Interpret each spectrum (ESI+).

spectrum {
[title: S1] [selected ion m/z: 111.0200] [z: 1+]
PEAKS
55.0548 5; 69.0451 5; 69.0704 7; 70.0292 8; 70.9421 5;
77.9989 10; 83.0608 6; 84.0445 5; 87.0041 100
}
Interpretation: Unassigned. Eluted at 2.7 min.

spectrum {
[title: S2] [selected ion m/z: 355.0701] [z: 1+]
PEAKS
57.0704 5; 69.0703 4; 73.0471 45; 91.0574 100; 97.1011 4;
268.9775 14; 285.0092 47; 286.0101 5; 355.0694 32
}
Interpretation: Reads as siloxane background ion. (p = 0.95). Eluted at 2.8 min.

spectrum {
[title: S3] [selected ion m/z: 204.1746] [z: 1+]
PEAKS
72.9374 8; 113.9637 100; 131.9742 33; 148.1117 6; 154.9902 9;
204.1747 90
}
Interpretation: Tentative composition C14H22N+. The call may need more than this one scan. Some main peaks are unassigned, so the spectrum may be mixed. Eluted at 2.8 min.

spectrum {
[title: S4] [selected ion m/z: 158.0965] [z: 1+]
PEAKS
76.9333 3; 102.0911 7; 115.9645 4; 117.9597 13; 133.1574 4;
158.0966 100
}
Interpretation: Reads as inorganic or metal-containing ion. This scan alone may not settle the call. (p = 0.78). Eluted at 2.9 min.

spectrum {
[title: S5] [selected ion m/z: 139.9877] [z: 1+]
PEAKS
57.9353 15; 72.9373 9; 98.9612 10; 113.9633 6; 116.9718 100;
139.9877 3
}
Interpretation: Reads as inorganic or metal-containing ion. (p = 0.80). Eluted at 3.0 min.

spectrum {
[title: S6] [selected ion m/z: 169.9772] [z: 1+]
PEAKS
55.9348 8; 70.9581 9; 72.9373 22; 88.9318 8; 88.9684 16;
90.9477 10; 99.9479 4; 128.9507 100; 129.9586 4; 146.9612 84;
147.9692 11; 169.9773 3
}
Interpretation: Reads as inorganic or metal-containing ion. (p = 0.80). Eluted at 3.0 min.

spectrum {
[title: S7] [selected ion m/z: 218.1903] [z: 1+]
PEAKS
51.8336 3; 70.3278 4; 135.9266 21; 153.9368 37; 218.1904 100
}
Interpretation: Reads as inorganic or metal-containing ion. This scan alone may not settle the call. (p = 0.78). Eluted at 3.0 min.

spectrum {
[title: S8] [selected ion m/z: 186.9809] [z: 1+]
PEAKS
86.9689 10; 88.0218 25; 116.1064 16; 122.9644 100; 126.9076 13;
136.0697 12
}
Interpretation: Reads as inorganic or metal-containing ion. This scan alone may not settle the call. (p = 0.78). Eluted at 3.1 min.

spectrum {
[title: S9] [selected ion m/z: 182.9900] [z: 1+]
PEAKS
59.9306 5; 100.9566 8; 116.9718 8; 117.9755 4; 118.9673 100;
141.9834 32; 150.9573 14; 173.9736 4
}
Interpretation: Reads as inorganic or metal-containing ion. (p = 0.80). Eluted at 3.1 min.

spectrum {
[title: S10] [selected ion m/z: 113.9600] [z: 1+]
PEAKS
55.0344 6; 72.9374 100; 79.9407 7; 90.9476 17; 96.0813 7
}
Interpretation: Reads as inorganic or metal-containing ion. This scan alone may not settle the call. (p = 0.78). Eluted at 3.1 min.

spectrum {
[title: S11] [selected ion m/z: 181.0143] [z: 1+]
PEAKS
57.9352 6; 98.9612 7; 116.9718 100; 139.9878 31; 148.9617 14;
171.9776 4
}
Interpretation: Reads as inorganic or metal-containing ion. (p = 0.80). Eluted at 3.1 min.

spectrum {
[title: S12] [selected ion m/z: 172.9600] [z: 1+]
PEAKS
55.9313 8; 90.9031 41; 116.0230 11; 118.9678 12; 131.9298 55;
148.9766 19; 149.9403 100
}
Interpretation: Reads as inorganic or metal-containing ion. (p = 0.80). Eluted at 3.1 min.

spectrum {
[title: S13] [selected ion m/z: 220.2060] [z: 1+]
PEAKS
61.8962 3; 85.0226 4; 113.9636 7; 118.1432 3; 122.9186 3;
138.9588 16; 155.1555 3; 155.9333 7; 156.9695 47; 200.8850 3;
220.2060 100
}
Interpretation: Reads as inorganic or metal-containing ion. (p = 0.80). Eluted at 3.2 min.

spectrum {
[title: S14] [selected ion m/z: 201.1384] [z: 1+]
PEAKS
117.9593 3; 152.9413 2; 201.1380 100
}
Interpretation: Composition C13H17N2+; not identified further. This scan alone may not settle the call. Eluted at 3.2 min.

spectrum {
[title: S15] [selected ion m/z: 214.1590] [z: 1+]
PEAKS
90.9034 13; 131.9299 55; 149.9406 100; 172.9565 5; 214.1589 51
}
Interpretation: Reads as inorganic or metal-containing ion. (p = 0.80). Eluted at 3.2 min.

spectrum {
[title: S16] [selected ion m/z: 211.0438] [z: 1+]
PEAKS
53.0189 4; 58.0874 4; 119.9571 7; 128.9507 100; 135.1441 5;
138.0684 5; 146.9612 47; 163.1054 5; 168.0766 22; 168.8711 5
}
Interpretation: Reads as inorganic or metal-containing ion. (p = 0.80). Eluted at 3.2 min.

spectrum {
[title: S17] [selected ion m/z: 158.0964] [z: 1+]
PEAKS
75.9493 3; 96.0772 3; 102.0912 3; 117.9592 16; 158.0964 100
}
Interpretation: Reads as inorganic or metal-containing ion. This scan alone may not settle the call. (p = 0.78). Eluted at 3.2 min.

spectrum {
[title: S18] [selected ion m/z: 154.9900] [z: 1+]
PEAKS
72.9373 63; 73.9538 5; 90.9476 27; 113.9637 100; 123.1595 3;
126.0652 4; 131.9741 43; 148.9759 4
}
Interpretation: Reads as inorganic or metal-containing ion. (p = 0.80). Eluted at 3.3 min.

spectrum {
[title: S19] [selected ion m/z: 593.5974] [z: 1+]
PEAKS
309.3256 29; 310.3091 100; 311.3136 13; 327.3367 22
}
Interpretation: Tentatively CCCCCCCCCCCCCCCCCC(=O)NCCNC(=O)CCCCCCCCCCCCCCCCC or a related isomer (C38H76N2O2, [M+H]+). Likely class: Fatty Acyls. (p = 0.52). Eluted at 3.4 min.
Possible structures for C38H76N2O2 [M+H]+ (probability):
- CCCCCCCCCCCCCCCCCC(=O)NCCNC(=O)CCCCCCCCCCCCCCCCC: 49%
- other: 51%
Peak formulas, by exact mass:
- m/z 327.3367 C20H43N2O+
- m/z 310.3091 C20H40NO+
- m/z 309.3256 C20H41N2+

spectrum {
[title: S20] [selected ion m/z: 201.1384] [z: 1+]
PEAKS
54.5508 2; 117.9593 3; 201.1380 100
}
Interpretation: Composition C13H17N2+; not identified further. This scan alone may not settle the call. Eluted at 3.4 min.

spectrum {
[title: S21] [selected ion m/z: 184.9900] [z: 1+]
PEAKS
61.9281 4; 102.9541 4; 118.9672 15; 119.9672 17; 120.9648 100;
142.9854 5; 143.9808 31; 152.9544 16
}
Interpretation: Reads as inorganic or metal-containing ion. (p = 0.80). Eluted at 3.4 min.

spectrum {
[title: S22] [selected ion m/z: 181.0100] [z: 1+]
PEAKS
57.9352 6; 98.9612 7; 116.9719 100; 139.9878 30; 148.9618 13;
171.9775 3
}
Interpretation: Reads as inorganic or metal-containing ion. (p = 0.80). Eluted at 3.5 min.

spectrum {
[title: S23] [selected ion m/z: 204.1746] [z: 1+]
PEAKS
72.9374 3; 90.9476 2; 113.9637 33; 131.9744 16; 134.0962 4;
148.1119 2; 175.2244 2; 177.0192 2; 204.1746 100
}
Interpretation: Tentative composition C14H22N+. This scan alone may not settle the call. Eluted at 3.5 min.

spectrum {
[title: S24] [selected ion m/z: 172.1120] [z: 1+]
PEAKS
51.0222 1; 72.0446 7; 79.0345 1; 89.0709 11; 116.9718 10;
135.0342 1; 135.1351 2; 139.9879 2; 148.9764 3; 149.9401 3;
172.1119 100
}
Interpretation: Unassigned. Eluted at 3.5 min.

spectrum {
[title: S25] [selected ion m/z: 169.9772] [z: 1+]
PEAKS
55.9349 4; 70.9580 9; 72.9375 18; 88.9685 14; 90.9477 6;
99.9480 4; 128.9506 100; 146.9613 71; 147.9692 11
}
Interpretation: Reads as inorganic or metal-containing ion. (p = 0.80). Eluted at 3.5 min.

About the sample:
MS platform: Q Exactive
Run type: blank
Method: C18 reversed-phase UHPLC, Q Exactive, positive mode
Data set: SEED - Rat Cecum
Keywords: SEED, CMI, rat, cecum
